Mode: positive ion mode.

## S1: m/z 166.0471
strong (>30%): 78.9674 [CH3S2+] 106.0435 106.9985 [C3H7S2+] 166.0471 [precursor]
medium (5-30%): 86.0715 [C3H8N3+] 87.0793 118.0435 [C3H8N3S+] 119.0691
weak (<5%): 120.0809 137.0794
Annotation: [M+H]+ of C4H11N3S2; best candidate, uncertain: 2-[2-(methyldisulfanyl)ethyl]guanidine, CSSCCN=C(N)N. Class: Organic disulfides. Retention time: 2.1 min.
Possible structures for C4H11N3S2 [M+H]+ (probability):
2-[2-(methyldisulfanyl)ethyl]guanidine, CSSCCN=C(N)N, p=0.66
not listed, p=0.34

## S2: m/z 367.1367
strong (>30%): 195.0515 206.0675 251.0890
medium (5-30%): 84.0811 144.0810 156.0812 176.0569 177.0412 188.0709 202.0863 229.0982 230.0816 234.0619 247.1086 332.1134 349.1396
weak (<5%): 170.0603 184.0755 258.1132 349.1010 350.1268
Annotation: Fragments with one fitting formula: 156.0812 C11H10N+, 144.0810 C10H10N+, 84.0811 C5H10N+. Retention time: 2.2 min.

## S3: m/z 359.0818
strong (>30%): 127.0326 [C5H7N2S+] 139.0327 [C6H7N2S+] 177.0663 [C9H9N2O2+] 297.0805 [C15H13N4OS+] 359.0822 [precursor]
medium (5-30%): 84.0810 86.0967 98.0061 [C4H4NS+] 109.0763 [C6H9N2+] 115.0327 [C4H7N2S+] 129.1023 153.0661 [C7H9N2O2+] 257.0385 [C13H9N2O2S+] 269.0854 [C14H13N4S+] 270.0699 [C14H12N3OS+] 280.0779 [C15H12N4S+•] 282.0580 282.1111 [C15H14N4O2+•] 315.0915 [C15H15N4O2S+]
weak (<5%): 149.0714 [C8H9N2O+] 264.1021 286.0643 [C14H12N3O2S+]
Annotation: Ion C16H15N4O4S+, likely [M+H]+ of C16H14N4O4S; structure open. Retention time: 2.5 min.

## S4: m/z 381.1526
strong (>30%): 248.0781 [C10H10N5O3+] 265.1047 [C10H13N6O3+]
medium (5-30%): 84.0810 [C5H10N+] 86.0966 [C5H12N+] 163.0619 [C7H7N4O+] 176.0571 [C7H6N5O+] 220.0831 [C9H10N5O2+] 363.1161 363.1564
weak (<5%): 129.1024 [C6H13N2O+]
Annotation: Ion C15H21N6O6+, likely [M+H]+ of C15H20N6O6; structure open. Retention time: 2.8 min.

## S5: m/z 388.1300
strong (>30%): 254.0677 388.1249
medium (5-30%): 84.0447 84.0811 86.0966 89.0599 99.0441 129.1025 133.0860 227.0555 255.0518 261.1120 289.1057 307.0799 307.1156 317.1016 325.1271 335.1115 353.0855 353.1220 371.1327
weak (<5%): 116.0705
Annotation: Fragments with one fitting formula: 133.0860 C6H13O3+, 129.1025 C6H13N2O+, 99.0441 C5H7O2+, 89.0599 C4H9O2+, 86.0966 C5H12N+, 84.0811 C5H10N+, 84.0447 C4H6NO+. Retention time: 3.2 min.

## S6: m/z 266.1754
strong (>30%): 266.1755 [precursor]
medium (5-30%): 192.1021 [C11H14NO2+] 248.1280
weak (<5%): 84.0811 [C5H10N+] 86.0967 [C5H12N+] 120.0811 [C8H10N+] 132.0815 [C9H10N+] 134.0964 [C9H12N+] 179.1311 [C11H17NO+•] 192.1383 [C12H18NO+] 206.1180 [C12H16NO2+] 206.1538 [C13H20NO+] 207.1623 [C13H21NO+•] 220.0979 220.1329 [C13H18NO2+] 230.1176 230.1370 234.0777 234.1124 248.0916 248.1681 252.0868
Annotation: Ion C15H24NO3+, likely [M+H]+ of C15H23NO3; structure open. Retention time: 3.2 min.

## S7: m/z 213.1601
strong (>30%): 146.0603 152.1436 [C10H18N+] 213.1605 [precursor]
medium (5-30%): 79.0545 [C6H7+] 81.0702 [C6H9+] 86.0966 [C5H12N+] 93.0700 [C7H9+] 96.0809 [C6H10N+] 97.0649 [C6H9O+] 107.0857 [C8H11+] 121.0649 [C8H9O+] 121.1013 [C9H13+] 149.0600 151.1122 [C10H15O+] 153.0550 153.0914 [C9H13O2+] 170.1544 [C10H20NO+] 177.0914 181.0428 195.1013 195.1495 [C11H19N2O+] 196.1338 [C11H18NO2+]
Annotation: Composition C11H21N2O2+; not identified further. Retention time: 3.3 min.

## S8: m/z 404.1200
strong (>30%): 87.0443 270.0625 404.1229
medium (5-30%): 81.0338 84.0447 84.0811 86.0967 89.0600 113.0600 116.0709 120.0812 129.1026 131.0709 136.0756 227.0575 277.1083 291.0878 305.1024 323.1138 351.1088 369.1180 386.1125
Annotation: Fragments with one fitting formula: 131.0709 C6H11O3+, 129.1026 C6H13N2O+, 120.0812 C8H10N+, 116.0709 C5H10NO2+, 113.0600 C6H9O2+, 89.0600 C4H9O2+, 87.0443 C4H7O2+, 86.0967 C5H12N+, 84.0811 C5H10N+, 84.0447 C4H6NO+, 81.0338 C5H5O+. Often a marker: 86.0967 (leucine or isoleucine immonium), 84.0811 (lysine or pipecolate immonium); isomers are possible. Tentative formulas, best first: C17H18N5O7+ (score 0.23, explains 86%). Retention time: 3.3 min.

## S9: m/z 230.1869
strong (>30%): 107.0494 [C7H7O+] 230.1869 [precursor]
medium (5-30%): 124.0759 [C7H10NO+]
weak (<5%): 112.0871 [C5H10N3+]
Annotation: Best ion formula, uncertain: C11H24N3O2+. This spectrum alone may not be enough to confirm it. Retention time: 3.7 min.

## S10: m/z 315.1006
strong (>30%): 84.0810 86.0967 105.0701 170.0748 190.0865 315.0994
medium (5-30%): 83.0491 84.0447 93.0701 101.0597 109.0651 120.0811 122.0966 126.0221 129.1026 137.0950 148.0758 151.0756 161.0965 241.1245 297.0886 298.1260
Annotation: Fragments with one fitting formula: 129.1026 C6H13N2O+, 122.0966 C8H12N+, 120.0811 C8H10N+, 109.0651 C7H9O+, 105.0701 C8H9+, 101.0597 C5H9O2+, 93.0701 C7H9+, 86.0967 C5H12N+, 84.0810 C5H10N+, 84.0447 C4H6NO+, 83.0491 C5H7O+. Often a marker: 86.0967 (leucine or isoleucine immonium), 84.0810 (lysine or pipecolate immonium); isomers are possible. Retention time: 3.7 min.

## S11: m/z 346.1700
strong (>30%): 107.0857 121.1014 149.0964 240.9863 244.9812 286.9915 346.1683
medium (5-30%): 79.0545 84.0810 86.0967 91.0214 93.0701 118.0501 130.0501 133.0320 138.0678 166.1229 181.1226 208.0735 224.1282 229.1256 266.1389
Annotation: Fragments with one fitting formula: 166.1229 C10H16NO+, 149.0964 C10H13O+, 130.0501 C5H8NO3+, 121.1014 C9H13+, 118.0501 C4H8NO3+, 107.0857 C8H11+, 93.0701 C7H9+, 86.0967 C5H12N+, 84.0810 C5H10N+, 79.0545 C6H7+. Often a marker: 86.0967 (leucine or isoleucine immonium); isomers are possible. Retention time: 3.9 min.

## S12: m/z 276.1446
strong (>30%): 100.0758 102.0551 104.0707 135.0807 [C9H11O+] 158.0817 [C7H12NO3+] 163.0756 [C10H11O2+] 167.0705 [C9H11O3+] 172.0972 [C8H14NO3+] 223.0970 [C12H15O4+] 241.1073 [C12H17O5+]
medium (5-30%): 85.0286 [C4H5O2+] 112.0757 115.0755 [C6H11O2+] 120.0811 129.0547 [C6H9O3+] 130.0863 140.0708 190.1078 [C8H16NO4+] 191.0704 [C11H11O3+] 209.0807 [C11H13O4+] 217.1064 244.1163
Annotation: Best ion formula, uncertain: C12H22NO6+. Retention time: 3.9 min.

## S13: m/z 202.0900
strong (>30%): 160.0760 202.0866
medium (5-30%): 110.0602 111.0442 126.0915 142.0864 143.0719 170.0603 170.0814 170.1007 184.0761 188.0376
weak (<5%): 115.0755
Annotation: Fragments with one fitting formula: 142.0864 C7H12NO2+, 126.0915 C7H12NO+, 111.0442 C6H7O2+, 110.0602 C6H8NO+. Retention time: 4.0 min.

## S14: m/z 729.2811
strong (>30%): 729.2814 [precursor]
medium (5-30%): 84.0811 [C5H10N+] 86.0967 [C5H12N+] 116.0709 [C5H10NO2+] 129.1028 [C6H13N2O+] 526.2010 [C21H33N3NaO11+]
weak (<5%): 84.0445 [C4H6NO+] 89.0598 [C4H9O2+] 93.0781 110.0714 [C5H8N3+] 120.0810 [C8H10N+] 128.0716 [C6H10NO2+] 130.0869 [C6H12NO2+] 136.0761 [C8H10NO+] 144.0660 [C6H10NO3+] 201.1248 [C12H18NaO+] 234.1983
Annotation: Ion C29H46N4NaO16+, likely [M+Na]+ of C29H46N4O16; structure open. Class: Carboxylic acids and derivatives. Another ion of the same compound would help confirm this. Retention time: 4.1 min.

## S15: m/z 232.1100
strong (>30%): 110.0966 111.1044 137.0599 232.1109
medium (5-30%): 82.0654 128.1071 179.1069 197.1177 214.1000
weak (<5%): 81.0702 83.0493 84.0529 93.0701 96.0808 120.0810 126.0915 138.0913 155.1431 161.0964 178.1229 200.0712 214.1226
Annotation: Mass differences fit H2O to 214.1000. Fragments with one fitting formula: 155.1431 C10H19O+, 128.1071 C7H14NO+, 126.0915 C7H12NO+, 110.0966 C7H12N+, 96.0808 C6H10N+, 83.0493 C5H7O+, 82.0654 C5H8N+, 81.0702 C6H9+. Tentative formulas, best first: C11H19ClNO2+ (score 0.15, explains 87%). Retention time: 4.2 min.

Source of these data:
Source given for the study: environmental samples
Instrument: Q Exactive
Preparation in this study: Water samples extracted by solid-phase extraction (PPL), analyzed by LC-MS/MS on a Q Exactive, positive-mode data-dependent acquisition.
Extract: solid-phase extraction (PPL)
Material: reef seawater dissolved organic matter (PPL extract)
Setting: coral reef, Moorea
Dataset: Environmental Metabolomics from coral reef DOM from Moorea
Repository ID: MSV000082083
